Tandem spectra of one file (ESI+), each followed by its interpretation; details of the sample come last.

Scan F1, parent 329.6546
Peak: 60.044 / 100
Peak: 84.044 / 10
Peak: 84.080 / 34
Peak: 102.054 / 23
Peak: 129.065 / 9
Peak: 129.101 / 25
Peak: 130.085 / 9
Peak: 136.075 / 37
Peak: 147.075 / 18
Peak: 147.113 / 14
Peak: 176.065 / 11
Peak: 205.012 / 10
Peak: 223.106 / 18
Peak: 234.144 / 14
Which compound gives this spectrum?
By mass alone: 129.101 C6H13N2O+, 129.065 C5H9N2O2+, 102.054 C4H8NO2+, 84.080 C5H10N+, 84.044 C4H6NO+, 60.044 C2H6NO+. No confident formula. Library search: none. It comes off at 3.3 min.

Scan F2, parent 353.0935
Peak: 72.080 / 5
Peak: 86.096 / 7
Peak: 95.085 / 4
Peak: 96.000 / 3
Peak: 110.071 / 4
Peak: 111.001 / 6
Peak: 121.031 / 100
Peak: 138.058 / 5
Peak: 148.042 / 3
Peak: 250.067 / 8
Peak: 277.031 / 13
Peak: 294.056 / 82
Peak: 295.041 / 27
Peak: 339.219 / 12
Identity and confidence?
By mass alone: 86.096 C5H12N+. Candidate ion formulas, none certain: C19H17N2O3S+ 0.19. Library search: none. It comes off at 3.3 min.

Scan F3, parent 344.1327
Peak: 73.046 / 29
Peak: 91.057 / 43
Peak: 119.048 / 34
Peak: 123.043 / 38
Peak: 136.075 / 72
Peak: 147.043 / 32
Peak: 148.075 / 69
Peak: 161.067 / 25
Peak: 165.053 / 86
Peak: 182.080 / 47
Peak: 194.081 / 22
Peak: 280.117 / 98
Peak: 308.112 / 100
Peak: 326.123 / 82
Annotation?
[M+H]+ of C15H21NO8; probably N-Fructosyl tyrosine, O=C(O)C(Cc1ccc(O)cc1)NCC1(O)OC(CO)C(O)C1O or a near isomer. Likely class: Carboxylic acids and derivatives. (p = 0.82). It comes off at 3.3 min.
Possible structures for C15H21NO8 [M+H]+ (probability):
N-(1-deoxy-fructopyranos-1-yl)-tyrosine betaine, O=C(O)C(Cc1ccc(O)cc1)NCC1(O)OCC(O)C(O)C1O 0.18
N-Fructosyl tyrosine, O=C(O)C(Cc1ccc(O)cc1)NCC1(O)OC(CO)C(O)C1O 0.17
O=C(O)C(Cc1ccc(O)cc1)NCC(=O)C(O)C(O)C(O)CO 0.03
other 0.62
Peak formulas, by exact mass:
119.048 C8H7O+
123.043 C7H7O2+
136.075 C8H10NO+
147.043 C9H7O2+
148.075 C9H10NO+
165.053 C9H9O3+
182.080 C9H12NO3+
194.081 C10H12NO3+
280.117 C14H18NO5+ (loss of CH2O2 + H2O)
308.112 C15H18NO6+ (loss of 2 H2O)

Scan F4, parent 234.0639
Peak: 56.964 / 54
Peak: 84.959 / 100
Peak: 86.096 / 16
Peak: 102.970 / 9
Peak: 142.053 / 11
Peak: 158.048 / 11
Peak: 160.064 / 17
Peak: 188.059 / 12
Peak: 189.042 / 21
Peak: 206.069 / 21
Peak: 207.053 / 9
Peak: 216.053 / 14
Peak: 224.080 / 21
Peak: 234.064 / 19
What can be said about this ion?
Likely calcium adduct ion: CaC7H16NO5+. (p = 0.84). It comes off at 3.3 min.

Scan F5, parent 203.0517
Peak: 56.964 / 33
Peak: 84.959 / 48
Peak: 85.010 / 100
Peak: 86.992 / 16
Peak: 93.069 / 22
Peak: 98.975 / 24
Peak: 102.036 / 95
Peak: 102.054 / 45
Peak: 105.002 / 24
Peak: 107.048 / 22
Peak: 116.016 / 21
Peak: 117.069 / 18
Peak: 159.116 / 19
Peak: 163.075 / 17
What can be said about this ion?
By mass alone: 117.069 C9H9+. No confident formula. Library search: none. It comes off at 3.3 min.

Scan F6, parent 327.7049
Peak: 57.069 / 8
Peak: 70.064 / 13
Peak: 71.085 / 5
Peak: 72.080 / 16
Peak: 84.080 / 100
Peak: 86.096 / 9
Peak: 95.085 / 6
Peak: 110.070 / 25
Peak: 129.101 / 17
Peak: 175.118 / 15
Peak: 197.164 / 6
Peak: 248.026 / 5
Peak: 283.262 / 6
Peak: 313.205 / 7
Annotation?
By mass alone: 110.070 C5H8N3+, 95.085 C7H11+, 86.096 C5H12N+, 84.080 C5H10N+, 72.080 C4H10N+, 71.085 C5H11+, 70.064 C4H8N+, 57.069 C4H9+. No confident formula. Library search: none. It comes off at 3.3 min.

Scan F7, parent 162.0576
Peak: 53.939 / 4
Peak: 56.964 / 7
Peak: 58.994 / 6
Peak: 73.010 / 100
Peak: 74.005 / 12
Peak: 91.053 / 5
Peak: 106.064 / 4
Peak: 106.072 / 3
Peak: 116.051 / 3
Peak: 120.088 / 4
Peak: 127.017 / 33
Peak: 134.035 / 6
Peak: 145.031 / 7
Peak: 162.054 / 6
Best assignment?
Likely S-allyl-L-cysteine, C=CCSCC(N)C(=O)O (C6H11NO2S, [M+H]+). Likely class: Carboxylic acids and derivatives. (p = 0.70). It comes off at 3.3 min.
Possible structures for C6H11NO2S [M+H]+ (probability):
S-allyl-L-cysteine, C=CCSCC(N)C(=O)O 0.70
other 0.30
Peak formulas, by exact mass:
58.994 C2H3S+
73.010 C3H5S+ (loss of C3H7NO2)
74.005 C2H4NS+ (loss of C4H8O2)
145.031 C6H9O2S+ (loss of NH3)

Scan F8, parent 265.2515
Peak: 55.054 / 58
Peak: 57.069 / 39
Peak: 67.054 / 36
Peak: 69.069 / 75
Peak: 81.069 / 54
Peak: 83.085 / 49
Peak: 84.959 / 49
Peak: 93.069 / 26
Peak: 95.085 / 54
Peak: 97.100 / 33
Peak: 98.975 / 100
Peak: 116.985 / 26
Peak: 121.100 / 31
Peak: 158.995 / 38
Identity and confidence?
Composition C18H33O+; not identified further. (p = 0.96). It comes off at 3.4 min.
Peak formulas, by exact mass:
55.054 C4H7+
57.069 C4H9+
67.054 C5H7+
69.069 C5H9+
81.069 C6H9+
83.085 C6H11+
93.069 C7H9+
95.085 C7H11+
97.100 C7H13+
121.100 C9H13+

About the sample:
Source: Homo sapiens
Instrument: Orbitrap Fusion Lumos
Group: suite 3 material B
Method: C18 HSS T3, positive mode
Material: plasma (NIST RM 8231 suite)
Extract: cold ethanol protein precipitation
Data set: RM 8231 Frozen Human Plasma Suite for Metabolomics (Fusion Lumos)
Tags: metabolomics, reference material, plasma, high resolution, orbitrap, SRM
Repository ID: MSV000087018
